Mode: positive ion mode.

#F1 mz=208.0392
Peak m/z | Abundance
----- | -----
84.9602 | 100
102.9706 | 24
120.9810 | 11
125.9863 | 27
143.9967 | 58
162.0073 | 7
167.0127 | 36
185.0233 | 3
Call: Reads as calcium adduct ion (CaC7H10N3O2+). Estimated probability 0.60. Observed at 8.2 min.

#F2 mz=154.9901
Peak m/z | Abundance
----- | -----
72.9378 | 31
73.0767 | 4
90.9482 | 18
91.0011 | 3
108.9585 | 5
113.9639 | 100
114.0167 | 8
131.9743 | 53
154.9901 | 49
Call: Likely inorganic or metal-containing ion. Estimated probability 0.80. Observed at 8.2 min.

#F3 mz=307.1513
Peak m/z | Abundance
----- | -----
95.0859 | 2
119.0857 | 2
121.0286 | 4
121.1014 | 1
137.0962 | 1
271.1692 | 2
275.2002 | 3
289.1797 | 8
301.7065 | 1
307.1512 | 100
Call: Ion formula C15H24NaO5+; adduct and structure open. Another ion of the same compound would help confirm this. Observed at 8.2 min.

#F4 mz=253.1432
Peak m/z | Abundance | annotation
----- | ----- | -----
107.0859 | 11 | C8H11+
123.0442 | 77 | C7H7O2+
147.0801 | 10 | C10H11O+
161.1324 | 25 | C12H17+ (C2H4O4 lost)
189.1272 | 27 | C13H17O+ (CH2O2 + H2O lost)
207.1378 | 17 | C13H19O2+ (CH2O2 lost)
215.1684 | 31 | 
215.1817 | 25 | 
235.1325 | 36 | C14H19O3+ (H2O lost)
253.1434 | 100 | C14H21O4+ (precursor)
Call: Ion C14H21O4+, likely [M+H]+ of C14H20O4; structure open. Estimated probability 0.80. Observed at 8.2 min.

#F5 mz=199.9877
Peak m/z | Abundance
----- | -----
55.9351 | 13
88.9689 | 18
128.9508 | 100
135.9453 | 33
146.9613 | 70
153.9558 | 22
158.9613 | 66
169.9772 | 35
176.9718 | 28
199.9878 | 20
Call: Likely inorganic or metal-containing ion. Estimated probability 0.80. Observed at 8.2 min.

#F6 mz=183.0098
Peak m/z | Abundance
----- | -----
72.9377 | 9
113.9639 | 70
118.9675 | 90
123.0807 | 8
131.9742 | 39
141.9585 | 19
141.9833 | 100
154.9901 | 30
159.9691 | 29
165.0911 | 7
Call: Likely inorganic or metal-containing ion. Estimated probability 0.80. Observed at 8.2 min.

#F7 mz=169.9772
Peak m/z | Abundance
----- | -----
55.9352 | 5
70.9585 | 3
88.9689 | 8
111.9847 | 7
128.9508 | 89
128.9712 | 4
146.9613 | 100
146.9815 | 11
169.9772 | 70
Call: Likely inorganic or metal-containing ion. Estimated probability 0.80. Observed at 8.3 min.

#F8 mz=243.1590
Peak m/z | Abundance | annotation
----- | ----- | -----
81.0704 | 9 | C6H9+
133.1012 | 8 | C10H13+
147.1168 | 37 | C11H15+ (C2H8O4 lost)
165.1273 | 27 | C11H17O+ (C2H6O3 lost)
175.1118 | 9 | C12H15O+ (CH8O3 lost)
193.1224 | 11 | C12H17O2+ (CH6O2 lost)
220.9098 | 9 | 
220.9459 | 12 | 
229.1433 | 100 | C12H21O4+ (CH2 lost)
243.1592 | 9 | C13H23O4+ (precursor)
Call: Tentatively the lipid FA 12:2;O2 methyl ester (C13H22O4, [M+H]+). Estimated probability 0.53. Observed at 8.4 min.

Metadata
Source given for the study: environmental samples
Study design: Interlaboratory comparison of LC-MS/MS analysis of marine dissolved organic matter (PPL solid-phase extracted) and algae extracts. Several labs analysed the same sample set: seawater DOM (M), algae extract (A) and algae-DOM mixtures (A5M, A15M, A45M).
Run details: material: algae extract; extract: PPL solid-phase extraction; method: laboratory 8
Study: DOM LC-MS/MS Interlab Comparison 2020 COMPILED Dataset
